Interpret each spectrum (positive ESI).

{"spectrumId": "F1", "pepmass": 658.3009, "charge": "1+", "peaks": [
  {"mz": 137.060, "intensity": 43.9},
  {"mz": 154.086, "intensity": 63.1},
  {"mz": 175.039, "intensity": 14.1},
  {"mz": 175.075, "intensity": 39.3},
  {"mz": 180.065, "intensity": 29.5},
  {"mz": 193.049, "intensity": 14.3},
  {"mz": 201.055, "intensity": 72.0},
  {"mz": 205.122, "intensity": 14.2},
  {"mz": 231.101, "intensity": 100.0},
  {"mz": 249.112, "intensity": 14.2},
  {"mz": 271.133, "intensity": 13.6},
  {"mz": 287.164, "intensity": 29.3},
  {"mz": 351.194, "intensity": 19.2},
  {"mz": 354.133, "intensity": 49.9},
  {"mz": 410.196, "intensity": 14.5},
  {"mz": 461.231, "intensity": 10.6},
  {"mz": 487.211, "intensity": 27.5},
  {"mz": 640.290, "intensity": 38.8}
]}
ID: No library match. Tentative formulas, best first: C38H44NO9+ 0.62; C31H49NO12P+ 0.29. Top candidate: [M+H]+ of C38H43NO9. If C38H44NO9+: peaks explained: 640.290 C38H42NO8+, 487.211 C30H31O6+, 461.231 C29H33O5+, 410.196 C24H28NO5+, 354.133 C20H20NO5+, 287.164 C18H23O3+, 271.133 C17H19O3+, 249.112 C14H17O4+, 231.101 C14H15O3+, 205.122 C13H17O2+, 201.055 C12H9O3+, 193.049 C10H9O4+, 180.065 C9H10NO3+, 175.075 C11H11O2+, 175.039 C10H7O3+, 154.086 C8H12NO2+, 137.060 C8H9O2+. Mass differences fit H2O to 640.290. Retention time: 7.6 min.

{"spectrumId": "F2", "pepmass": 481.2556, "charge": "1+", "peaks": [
  {"mz": 287.089, "intensity": 0.9},
  {"mz": 331.130, "intensity": 4.5},
  {"mz": 349.141, "intensity": 18.1, "ann": "C20H22NaO4+"},
  {"mz": 359.146, "intensity": 44.0, "ann": "C18H24NaO6+"},
  {"mz": 481.256, "intensity": 100.0, "ann": "precursor"}
]}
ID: Ion formula probably C27H38NaO6+. Retention time: 8.3 min.

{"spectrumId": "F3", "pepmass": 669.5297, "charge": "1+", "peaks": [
  {"mz": 55.055, "intensity": 12.9, "ann": "C4H7+"},
  {"mz": 67.055, "intensity": 14.4, "ann": "C5H7+"},
  {"mz": 69.071, "intensity": 12.9, "ann": "C5H9+"},
  {"mz": 81.070, "intensity": 43.2, "ann": "C6H9+"},
  {"mz": 83.086, "intensity": 39.7, "ann": "C6H11+"},
  {"mz": 93.070, "intensity": 16.1, "ann": "C7H9+"},
  {"mz": 95.086, "intensity": 37.9, "ann": "C7H11+"},
  {"mz": 97.102, "intensity": 34.3, "ann": "C7H13+"},
  {"mz": 107.086, "intensity": 25.5, "ann": "C8H11+"},
  {"mz": 111.081, "intensity": 15.6, "ann": "C7H11O+"},
  {"mz": 121.101, "intensity": 34.6, "ann": "C9H13+"},
  {"mz": 163.148, "intensity": 100.0, "ann": "C12H19+"},
  {"mz": 181.158, "intensity": 91.4, "ann": "C12H21O+"},
  {"mz": 199.169, "intensity": 22.1, "ann": "C12H23O2+"},
  {"mz": 361.310, "intensity": 41.4, "ann": "C24H41O2+"},
  {"mz": 379.320, "intensity": 75.3, "ann": "C24H43O3+"},
  {"mz": 397.331, "intensity": 26.5, "ann": "C24H45O4+"},
  {"mz": 669.533, "intensity": 20.2, "ann": "precursor"}
]}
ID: Likely formula C39H72O8 ([M+H]+, ion C39H73O8+). Retention time: 7.5 min.

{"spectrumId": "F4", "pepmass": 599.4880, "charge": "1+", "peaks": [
  {"mz": 67.055, "intensity": 13.9, "ann": "C5H7+"},
  {"mz": 81.070, "intensity": 39.2, "ann": "C6H9+"},
  {"mz": 83.086, "intensity": 30.3, "ann": "C6H11+"},
  {"mz": 95.086, "intensity": 24.7, "ann": "C7H11+"},
  {"mz": 97.102, "intensity": 19.5, "ann": "C7H13+"},
  {"mz": 107.086, "intensity": 19.6, "ann": "C8H11+"},
  {"mz": 121.101, "intensity": 28.1, "ann": "C9H13+"},
  {"mz": 149.132, "intensity": 44.4, "ann": "C11H17+"},
  {"mz": 163.148, "intensity": 71.3, "ann": "C12H19+"},
  {"mz": 167.143, "intensity": 39.1, "ann": "C11H19O+"},
  {"mz": 181.159, "intensity": 64.2, "ann": "C12H21O+"},
  {"mz": 199.169, "intensity": 13.5, "ann": "C12H23O2+"},
  {"mz": 347.294, "intensity": 46.4},
  {"mz": 361.309, "intensity": 28.5},
  {"mz": 365.305, "intensity": 100.0, "ann": "C23H41O3+"},
  {"mz": 379.320, "intensity": 49.5, "ann": "C24H43O3+"},
  {"mz": 383.314, "intensity": 35.9},
  {"mz": 397.330, "intensity": 23.5, "ann": "C24H45O4+"}
]}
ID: Likely formula C35H66O7 ([M+H]+, ion C35H67O7+). Retention time: 8.4 min.

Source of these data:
Organism or sample type: Peperomia obtusifolia
Instrument: Orbitrap Fusion
Material: stem
Setting: botanical garden, adult live plants
Dataset: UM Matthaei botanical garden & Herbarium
Tags: Plant peptides
